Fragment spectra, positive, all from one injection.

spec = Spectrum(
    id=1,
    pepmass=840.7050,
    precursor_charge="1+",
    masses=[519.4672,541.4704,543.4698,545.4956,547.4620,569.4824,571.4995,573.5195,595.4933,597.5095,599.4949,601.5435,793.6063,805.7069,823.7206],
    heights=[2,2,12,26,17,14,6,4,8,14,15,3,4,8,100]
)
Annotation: Ion formula probably C53H94NO6+. Much of the strong signal is not assigned to this ion. RT 25.8 min.

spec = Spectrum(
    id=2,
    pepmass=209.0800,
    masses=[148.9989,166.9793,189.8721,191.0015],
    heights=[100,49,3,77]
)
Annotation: Ion formula C11H13O4+; adduct and structure open. This scan alone may not settle the call. Much of the strong signal is not assigned to this ion. RT 25.1 min.

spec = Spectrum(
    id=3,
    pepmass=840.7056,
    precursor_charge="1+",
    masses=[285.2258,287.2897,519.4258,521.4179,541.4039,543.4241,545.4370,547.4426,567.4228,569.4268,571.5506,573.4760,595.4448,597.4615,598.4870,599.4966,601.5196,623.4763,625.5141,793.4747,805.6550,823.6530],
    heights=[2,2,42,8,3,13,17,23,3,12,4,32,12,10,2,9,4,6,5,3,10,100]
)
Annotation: Ion formula probably C53H94NO6+. Much of the strong signal is not assigned to this ion. RT 25.9 min.

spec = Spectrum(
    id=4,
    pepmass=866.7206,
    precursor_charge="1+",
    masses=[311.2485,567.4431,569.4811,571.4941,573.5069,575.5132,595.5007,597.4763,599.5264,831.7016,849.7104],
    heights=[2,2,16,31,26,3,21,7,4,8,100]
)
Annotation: Ion formula probably C55H96NO6+. Much of the strong signal is not assigned to this ion. RT 25.9 min.

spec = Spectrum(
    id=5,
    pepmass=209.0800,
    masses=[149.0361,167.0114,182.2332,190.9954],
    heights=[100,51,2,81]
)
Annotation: Ion formula probably C11H13O4+. This scan alone may not settle the call. Much of the strong signal is not assigned to this ion. RT 26.1 min.

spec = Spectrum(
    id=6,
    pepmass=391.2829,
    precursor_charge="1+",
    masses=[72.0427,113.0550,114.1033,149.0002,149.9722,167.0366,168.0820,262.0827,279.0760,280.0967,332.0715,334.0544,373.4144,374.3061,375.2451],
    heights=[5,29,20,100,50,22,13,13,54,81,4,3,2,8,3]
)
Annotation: Ion formula probably C24H39O4+. This scan alone may not settle the call. Much of the strong signal is not assigned to this ion. RT 25.4 min.

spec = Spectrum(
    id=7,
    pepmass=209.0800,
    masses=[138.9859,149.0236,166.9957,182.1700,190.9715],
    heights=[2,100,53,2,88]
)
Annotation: Ion formula probably C11H13O4+. Much of the strong signal is not assigned to this ion. RT 25.5 min.

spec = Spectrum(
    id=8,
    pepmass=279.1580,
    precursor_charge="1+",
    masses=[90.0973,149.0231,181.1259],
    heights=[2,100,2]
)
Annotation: Likely formula C16H22O4 ([M+H]+, ion C16H23O4+). RT 25.4 min.
Assigned peaks: 149.0231 C8H5O3+ loss of C8H18O
Possible structures for C16H22O4 [M+H]+ (probability): Dibutyl phthalate, CCCCOC(=O)c1ccccc1C(=O)OCCCC 0.27; Diisobutyl phthalate, CC(C)COC(=O)c1ccccc1C(=O)OCC(C)C 0.08; Octyl hydrogen phthalate, CCCCCCCCOC(=O)c1ccccc1C(=O)O 0.07; other 0.58

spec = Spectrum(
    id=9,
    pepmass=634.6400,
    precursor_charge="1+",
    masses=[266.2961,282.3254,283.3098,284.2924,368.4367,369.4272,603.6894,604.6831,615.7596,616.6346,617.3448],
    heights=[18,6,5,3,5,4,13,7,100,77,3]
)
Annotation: Ion formula probably C42H82NO2+. What was isolated is the M+2 isotope of that ion. RT 25.2 min.

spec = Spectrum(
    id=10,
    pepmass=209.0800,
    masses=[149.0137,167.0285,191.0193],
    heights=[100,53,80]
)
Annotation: Ion formula C11H13O4+; adduct and structure open. This scan alone may not settle the call. Much of the strong signal is not assigned to this ion. RT 25.3 min.

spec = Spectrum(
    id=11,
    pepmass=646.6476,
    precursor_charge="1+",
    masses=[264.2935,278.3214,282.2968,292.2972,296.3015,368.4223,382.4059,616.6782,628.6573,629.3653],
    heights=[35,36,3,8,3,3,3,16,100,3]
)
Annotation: Ion formula probably C43H84NO2+. This scan alone may not settle the call. Much of the strong signal is not assigned to this ion. RT 25.5 min.

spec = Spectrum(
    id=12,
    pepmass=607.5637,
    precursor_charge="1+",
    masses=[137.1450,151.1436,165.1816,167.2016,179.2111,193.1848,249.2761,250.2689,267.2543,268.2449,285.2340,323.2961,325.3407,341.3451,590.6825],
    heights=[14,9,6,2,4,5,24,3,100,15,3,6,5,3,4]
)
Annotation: Ion formula C39H75O4+; adduct and structure open. This scan alone may not settle the call. RT 24.9 min.

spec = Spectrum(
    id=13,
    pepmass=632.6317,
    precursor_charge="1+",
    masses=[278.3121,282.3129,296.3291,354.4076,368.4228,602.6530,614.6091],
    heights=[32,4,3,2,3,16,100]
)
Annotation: Ion formula C42H82NO2+; adduct and structure open. This scan alone may not settle the call. Much of the strong signal is not assigned to this ion. RT 25.1 min.

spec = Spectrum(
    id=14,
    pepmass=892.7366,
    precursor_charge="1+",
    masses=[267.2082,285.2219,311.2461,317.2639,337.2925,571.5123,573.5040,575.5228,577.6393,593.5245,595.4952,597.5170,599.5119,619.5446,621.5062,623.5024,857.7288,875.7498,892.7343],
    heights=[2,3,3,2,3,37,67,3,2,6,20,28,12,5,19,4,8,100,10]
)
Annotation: Ion formula probably C57H98NO6+. RT 26.1 min.

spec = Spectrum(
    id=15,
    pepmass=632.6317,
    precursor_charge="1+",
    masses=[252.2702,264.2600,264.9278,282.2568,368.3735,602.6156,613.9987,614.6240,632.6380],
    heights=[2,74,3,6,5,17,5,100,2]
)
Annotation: Tentatively the lipid Cer 42:1;O2 (C42H83NO3, [M+H-H2O]+). This scan alone may not settle the call. RT 25.4 min.
Assigned peaks: 632.6380 C42H82NO2+ precursor; 614.6240 C42H80NO+ loss of H2O

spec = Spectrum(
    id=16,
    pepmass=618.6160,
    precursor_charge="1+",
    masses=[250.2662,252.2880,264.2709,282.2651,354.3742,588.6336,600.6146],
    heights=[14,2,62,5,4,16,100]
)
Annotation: Ion formula C41H80NO2+; adduct and structure open. This scan alone may not settle the call. RT 24.9 min.

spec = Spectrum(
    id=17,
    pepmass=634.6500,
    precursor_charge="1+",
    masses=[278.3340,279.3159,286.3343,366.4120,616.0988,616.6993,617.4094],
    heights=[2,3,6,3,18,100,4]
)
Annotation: Ion formula C42H84NO2+; adduct and structure open. This scan alone may not settle the call. Much of the strong signal is not assigned to this ion. RT 25.1 min.

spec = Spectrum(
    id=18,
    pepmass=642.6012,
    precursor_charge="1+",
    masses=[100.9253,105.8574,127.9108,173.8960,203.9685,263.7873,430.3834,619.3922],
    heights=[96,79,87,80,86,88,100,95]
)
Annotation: Ion formula probably C39H80NO5+. RT 25.0 min.

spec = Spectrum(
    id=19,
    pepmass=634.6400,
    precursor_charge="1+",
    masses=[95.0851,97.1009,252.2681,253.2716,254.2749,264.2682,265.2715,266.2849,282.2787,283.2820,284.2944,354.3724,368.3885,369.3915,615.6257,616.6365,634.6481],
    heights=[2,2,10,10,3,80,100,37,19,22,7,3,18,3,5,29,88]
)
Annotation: Ion formula probably C42H82NO2+. What was isolated is the M+2 isotope of that ion. RT 25.4 min.

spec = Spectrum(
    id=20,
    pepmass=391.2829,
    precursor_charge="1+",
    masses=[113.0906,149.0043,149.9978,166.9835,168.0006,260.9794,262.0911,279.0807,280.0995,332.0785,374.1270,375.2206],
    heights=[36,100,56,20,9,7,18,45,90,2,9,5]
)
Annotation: Ion formula C24H39O4+; adduct and structure open. This scan alone may not settle the call. Much of the strong signal is not assigned to this ion. RT 25.9 min.

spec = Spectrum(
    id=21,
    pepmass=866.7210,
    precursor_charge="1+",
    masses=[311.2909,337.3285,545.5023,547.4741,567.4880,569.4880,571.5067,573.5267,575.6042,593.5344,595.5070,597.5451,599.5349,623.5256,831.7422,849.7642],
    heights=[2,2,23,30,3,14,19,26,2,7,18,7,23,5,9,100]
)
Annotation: Ion formula C55H96NO6+; adduct and structure open. RT 26.0 min.

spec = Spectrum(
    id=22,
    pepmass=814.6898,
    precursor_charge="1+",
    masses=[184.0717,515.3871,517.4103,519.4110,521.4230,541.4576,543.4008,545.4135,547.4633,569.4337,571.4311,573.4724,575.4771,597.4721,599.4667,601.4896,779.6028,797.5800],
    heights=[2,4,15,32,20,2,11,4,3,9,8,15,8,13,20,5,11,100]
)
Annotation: Ion formula probably C51H92NO6+. Much of the strong signal is not assigned to this ion. RT 25.7 min.

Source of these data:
Sample origin: Homo sapiens
Instrument: LTQ Velos ETD
Preparation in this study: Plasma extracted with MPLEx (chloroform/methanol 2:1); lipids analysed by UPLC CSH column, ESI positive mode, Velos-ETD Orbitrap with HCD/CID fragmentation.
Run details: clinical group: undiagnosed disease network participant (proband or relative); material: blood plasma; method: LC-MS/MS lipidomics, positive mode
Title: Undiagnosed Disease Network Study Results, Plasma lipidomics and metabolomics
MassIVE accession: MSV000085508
